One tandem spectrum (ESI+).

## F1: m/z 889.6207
57.034 : 0.062 = C3H5O+ | 59.050 : 0.568 = C3H7O+ | 69.015 : 0.047 | 100.940 : 0.061 | 173.153 : 0.087 = C10H21O2+ | 192.888 : 0.057 | 227.200 : 0.108 = C14H27O2+ | 228.204 : 0.057 | 251.315 : 0.060 | 586.970 : 0.057 | 889.622 : 1.000 = C46H90NaO14+ (precursor)
What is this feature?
[M+Na]+ of C46H90O14; a weak lead is CCCCCCCCCCCC(=O)OCCOCCOCCOCCOCCOCCOCCOCCOCCOCCOCCOC(=O)CCCCCCCCCCC or something close to it. A better scan would help confirm this. RT = 9.3 min.
Candidates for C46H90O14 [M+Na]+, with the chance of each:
- CCCCCCCCCCCC(=O)OCCOCCOCCOCCOCCOCCOCCOCCOCCOCCOCCOC(=O)CCCCCCCCCCC 0.51
- other 0.49

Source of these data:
Species: Homo sapiens
Instrument: Q Exactive
Study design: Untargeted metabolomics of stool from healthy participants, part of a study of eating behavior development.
Material: stool
Clinical group: healthy
Extract: ethanol-water (9:1)
Method: C18 RP-UHPLC, Q Exactive, positive mode
Data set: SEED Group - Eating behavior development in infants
